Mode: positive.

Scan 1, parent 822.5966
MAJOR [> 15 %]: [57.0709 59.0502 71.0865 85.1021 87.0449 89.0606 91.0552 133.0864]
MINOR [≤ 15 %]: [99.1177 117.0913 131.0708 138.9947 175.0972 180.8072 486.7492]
Small ions: 133.0864 C6H13O3+, 131.0708 C6H11O3+, 117.0913 C6H13O2+, 99.1177 C7H15+, 91.0552 C7H7+, 89.0606 C4H9O2+, 87.0449 C4H7O2+, 85.1021 C6H13+, 71.0865 C5H11+. Energy setting: 30.

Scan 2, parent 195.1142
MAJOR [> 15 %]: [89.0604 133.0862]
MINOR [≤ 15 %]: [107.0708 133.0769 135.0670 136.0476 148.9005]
Small ions: 89.0604 C4H9O2+. Ranked ion formulas (unconfirmed): C8H20O3P+, score 0.22. Energy setting: 30.

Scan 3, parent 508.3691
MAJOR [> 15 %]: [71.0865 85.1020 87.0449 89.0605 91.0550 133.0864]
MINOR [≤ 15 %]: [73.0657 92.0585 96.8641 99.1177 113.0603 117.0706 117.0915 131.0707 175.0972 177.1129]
Small ions: 133.0864 C6H13O3+, 131.0707 C6H11O3+, 117.0915 C6H13O2+, 91.0550 C7H7+, 89.0605 C4H9O2+, 87.0449 C4H7O2+, 85.1020 C6H13+, 71.0865 C5H11+. Ranked ion formulas (unconfirmed): C26H54NO6S+, score 0.10. Energy setting: 30.

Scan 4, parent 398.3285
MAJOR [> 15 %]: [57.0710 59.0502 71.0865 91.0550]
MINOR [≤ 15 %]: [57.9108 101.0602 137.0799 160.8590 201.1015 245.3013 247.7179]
Small ions: 101.0602 C5H9O2+, 91.0550 C7H7+, 71.0865 C5H11+. Energy setting: 30.

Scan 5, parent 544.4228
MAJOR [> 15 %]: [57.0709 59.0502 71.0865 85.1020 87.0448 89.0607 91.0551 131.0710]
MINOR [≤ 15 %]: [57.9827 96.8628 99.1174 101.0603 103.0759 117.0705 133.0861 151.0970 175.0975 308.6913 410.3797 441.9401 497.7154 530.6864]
Best ion formula, uncertain: C30H58NO7+. This spectrum alone may not be enough to confirm it. Energy setting: 30.
Peak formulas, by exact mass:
  175.0975 = C8H15O4+
  131.0710 = C6H11O3+
  101.0603 = C5H9O2+
  99.1174 = C7H15+
  91.0551 = C7H7+
  87.0448 = C4H7O2+
  85.1020 = C6H13+
  71.0865 = C5H11+
  59.0502 = C3H7O+
  57.0709 = C4H9+

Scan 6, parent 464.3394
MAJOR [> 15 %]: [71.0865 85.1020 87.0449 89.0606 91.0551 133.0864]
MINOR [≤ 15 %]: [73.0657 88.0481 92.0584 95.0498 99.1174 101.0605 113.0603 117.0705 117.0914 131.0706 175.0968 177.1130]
Best ion formula, uncertain: C27H46NO5+. This spectrum alone may not be enough to confirm it. Energy setting: 30.
Peak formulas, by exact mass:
  175.0968 = C8H15O4+
  131.0706 = C6H11O3+
  117.0914 = C6H13O2+
  91.0551 = C7H7+
  87.0449 = C4H7O2+
  85.1020 = C6H13+
  73.0657 = C4H9O+
  71.0865 = C5H11+

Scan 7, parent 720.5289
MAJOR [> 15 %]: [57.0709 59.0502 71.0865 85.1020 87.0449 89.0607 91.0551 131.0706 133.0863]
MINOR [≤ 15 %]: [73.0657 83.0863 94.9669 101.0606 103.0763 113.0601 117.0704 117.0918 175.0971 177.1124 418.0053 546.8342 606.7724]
Small ions: 133.0863 C6H13O3+, 131.0706 C6H11O3+, 117.0918 C6H13O2+, 91.0551 C7H7+, 89.0607 C4H9O2+, 87.0449 C4H7O2+, 85.1020 C6H13+, 71.0865 C5H11+. Ranked ion formulas (unconfirmed): C38H74NO11+, score 0.16. Energy setting: 30.

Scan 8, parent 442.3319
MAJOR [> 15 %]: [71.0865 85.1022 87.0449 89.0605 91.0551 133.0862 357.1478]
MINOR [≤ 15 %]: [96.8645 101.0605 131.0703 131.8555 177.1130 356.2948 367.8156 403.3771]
Small ions: 101.0605 C5H9O2+, 91.0551 C7H7+, 89.0605 C4H9O2+, 87.0449 C4H7O2+, 85.1022 C6H13+, 71.0865 C5H11+. Energy setting: 30.

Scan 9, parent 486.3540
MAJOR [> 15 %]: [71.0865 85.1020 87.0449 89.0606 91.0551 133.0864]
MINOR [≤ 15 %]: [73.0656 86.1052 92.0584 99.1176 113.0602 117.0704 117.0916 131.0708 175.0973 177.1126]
Small ions: 133.0864 C6H13O3+, 131.0708 C6H11O3+, 117.0916 C6H13O2+, 91.0551 C7H7+, 89.0606 C4H9O2+, 87.0449 C4H7O2+, 85.1020 C6H13+, 71.0865 C5H11+. Energy setting: 30.

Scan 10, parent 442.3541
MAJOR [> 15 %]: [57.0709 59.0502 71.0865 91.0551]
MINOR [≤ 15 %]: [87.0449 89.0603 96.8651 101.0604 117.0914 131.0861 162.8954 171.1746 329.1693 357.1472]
Best ion formula, uncertain: C25H48NO5+. Energy setting: 30.
Peak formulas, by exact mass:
  131.0861 = C10H11+
  117.0914 = C6H13O2+
  101.0604 = C5H9O2+
  91.0551 = C7H7+
  87.0449 = C4H7O2+
  71.0865 = C5H11+
  59.0502 = C3H7O+
  57.0709 = C4H9+

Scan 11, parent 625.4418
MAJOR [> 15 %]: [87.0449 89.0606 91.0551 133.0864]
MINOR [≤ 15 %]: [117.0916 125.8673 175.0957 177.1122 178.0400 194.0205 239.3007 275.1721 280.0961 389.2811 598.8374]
Small ions: 133.0864 C6H13O3+, 117.0916 C6H13O2+, 91.0551 C7H7+, 89.0606 C4H9O2+, 87.0449 C4H7O2+. Energy setting: 30.

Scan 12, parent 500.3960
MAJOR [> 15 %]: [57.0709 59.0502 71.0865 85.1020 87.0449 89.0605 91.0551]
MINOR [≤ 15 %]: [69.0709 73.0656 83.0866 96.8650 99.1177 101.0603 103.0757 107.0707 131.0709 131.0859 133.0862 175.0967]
Best ion formula, uncertain: C28H54NO6+. This spectrum alone may not be enough to confirm it. Energy setting: 30.
Peak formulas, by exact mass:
  175.0967 = C8H15O4+
  131.0709 = C6H11O3+
  107.0707 = C4H11O3+
  101.0603 = C5H9O2+
  99.1177 = C7H15+
  91.0551 = C7H7+
  87.0449 = C4H7O2+
  85.1020 = C6H13+
  71.0865 = C5H11+
  59.0502 = C3H7O+
  57.0709 = C4H9+

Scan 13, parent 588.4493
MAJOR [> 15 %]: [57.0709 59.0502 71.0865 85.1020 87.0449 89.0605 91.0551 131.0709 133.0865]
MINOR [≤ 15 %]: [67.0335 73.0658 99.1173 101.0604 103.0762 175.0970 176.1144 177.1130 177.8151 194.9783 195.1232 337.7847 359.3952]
Ion C32H62NO8+, likely [M+NH4]+ of C32H58O8; structure open. Energy setting: 30.
Peak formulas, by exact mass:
  195.1232 = C8H19O5+
  175.0970 = C8H15O4+
  131.0709 = C6H11O3+
  103.0762 = C5H11O2+
  101.0604 = C5H9O2+
  99.1173 = C7H15+
  91.0551 = C7H7+
  87.0449 = C4H7O2+
  85.1020 = C6H13+
  73.0658 = C4H9O+
  71.0865 = C5H11+
  59.0502 = C3H7O+
  57.0709 = C4H9+

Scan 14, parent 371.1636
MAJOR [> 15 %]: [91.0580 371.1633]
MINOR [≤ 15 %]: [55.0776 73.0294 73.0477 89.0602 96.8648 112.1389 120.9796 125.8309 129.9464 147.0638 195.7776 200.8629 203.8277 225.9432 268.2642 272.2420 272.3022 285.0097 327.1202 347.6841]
Small ions: 89.0602 C4H9O2+, 73.0294 C3H5O2+. Energy setting: 30.

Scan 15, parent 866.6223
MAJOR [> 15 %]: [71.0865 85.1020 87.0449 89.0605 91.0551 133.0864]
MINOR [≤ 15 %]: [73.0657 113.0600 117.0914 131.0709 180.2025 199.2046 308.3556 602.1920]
Small ions: 133.0864 C6H13O3+, 131.0709 C6H11O3+, 117.0914 C6H13O2+, 113.0600 C6H9O2+, 91.0551 C7H7+, 89.0605 C4H9O2+, 87.0449 C4H7O2+, 85.1020 C6H13+, 73.0657 C4H9O+. Energy setting: 30.

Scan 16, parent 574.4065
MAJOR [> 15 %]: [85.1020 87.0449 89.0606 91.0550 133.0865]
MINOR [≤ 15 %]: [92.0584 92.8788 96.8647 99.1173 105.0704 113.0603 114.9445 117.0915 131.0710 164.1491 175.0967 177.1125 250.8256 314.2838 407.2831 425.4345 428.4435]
Small ions: 133.0865 C6H13O3+, 131.0710 C6H11O3+, 91.0550 C7H7+, 89.0606 C4H9O2+, 87.0449 C4H7O2+, 85.1020 C6H13+. Energy setting: 30.

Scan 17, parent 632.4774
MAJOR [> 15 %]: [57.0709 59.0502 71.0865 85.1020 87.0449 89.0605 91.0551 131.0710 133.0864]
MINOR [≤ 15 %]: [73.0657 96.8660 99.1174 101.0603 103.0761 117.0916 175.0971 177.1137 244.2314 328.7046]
Small ions: 133.0864 C6H13O3+, 131.0710 C6H11O3+, 117.0916 C6H13O2+, 103.0761 C5H11O2+, 99.1174 C7H15+, 91.0551 C7H7+, 89.0605 C4H9O2+, 87.0449 C4H7O2+, 85.1020 C6H13+, 71.0865 C5H11+. Ranked ion formulas (unconfirmed): C34H66NO9+, score 0.12. Energy setting: 30.

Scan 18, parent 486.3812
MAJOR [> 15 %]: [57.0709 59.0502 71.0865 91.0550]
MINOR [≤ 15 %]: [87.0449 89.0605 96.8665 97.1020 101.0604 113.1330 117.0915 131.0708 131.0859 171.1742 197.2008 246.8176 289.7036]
Small ions: 131.0708 C6H11O3+, 117.0915 C6H13O2+, 91.0550 C7H7+, 89.0605 C4H9O2+, 87.0449 C4H7O2+, 71.0865 C5H11+. Energy setting: 30.

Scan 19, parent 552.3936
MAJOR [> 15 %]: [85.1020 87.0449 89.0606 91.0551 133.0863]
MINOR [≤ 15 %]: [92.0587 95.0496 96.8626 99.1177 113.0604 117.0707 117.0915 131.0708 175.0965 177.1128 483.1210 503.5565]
Small ions: 133.0863 C6H13O3+, 131.0708 C6H11O3+, 117.0915 C6H13O2+, 113.0604 C6H9O2+, 91.0551 C7H7+, 89.0606 C4H9O2+, 87.0449 C4H7O2+, 85.1020 C6H13+. Ranked ion formulas (unconfirmed): C28H58NO7S+, score 0.08. Energy setting: 30.

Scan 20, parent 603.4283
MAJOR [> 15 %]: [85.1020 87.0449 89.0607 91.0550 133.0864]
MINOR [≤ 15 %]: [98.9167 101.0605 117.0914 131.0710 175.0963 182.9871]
Small ions: 133.0864 C6H13O3+, 131.0710 C6H11O3+, 117.0914 C6H13O2+, 101.0605 C5H9O2+, 91.0550 C7H7+, 89.0607 C4H9O2+, 87.0449 C4H7O2+, 85.1020 C6H13+. Energy setting: 30.

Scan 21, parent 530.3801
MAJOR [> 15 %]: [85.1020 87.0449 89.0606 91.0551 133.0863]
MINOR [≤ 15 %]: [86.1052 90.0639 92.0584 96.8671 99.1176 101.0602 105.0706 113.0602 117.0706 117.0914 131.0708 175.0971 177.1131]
Small ions: 133.0863 C6H13O3+, 131.0708 C6H11O3+, 117.0914 C6H13O2+, 113.0602 C6H9O2+, 91.0551 C7H7+, 89.0606 C4H9O2+, 87.0449 C4H7O2+, 85.1020 C6H13+. Energy setting: 30.

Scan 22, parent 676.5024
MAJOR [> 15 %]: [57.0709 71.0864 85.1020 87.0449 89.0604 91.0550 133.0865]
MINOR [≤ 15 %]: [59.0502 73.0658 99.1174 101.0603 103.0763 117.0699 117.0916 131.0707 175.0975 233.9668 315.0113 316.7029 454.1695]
Best ion formula, uncertain: C36H70NO10+. Energy setting: 30.
Peak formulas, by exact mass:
  175.0975 = C8H15O4+
  131.0707 = C6H11O3+
  117.0916 = C6H13O2+
  103.0763 = C5H11O2+
  91.0550 = C7H7+
  87.0449 = C4H7O2+
  85.1020 = C6H13+
  73.0658 = C4H9O+
  71.0864 = C5H11+
  59.0502 = C3H7O+
  57.0709 = C4H9+
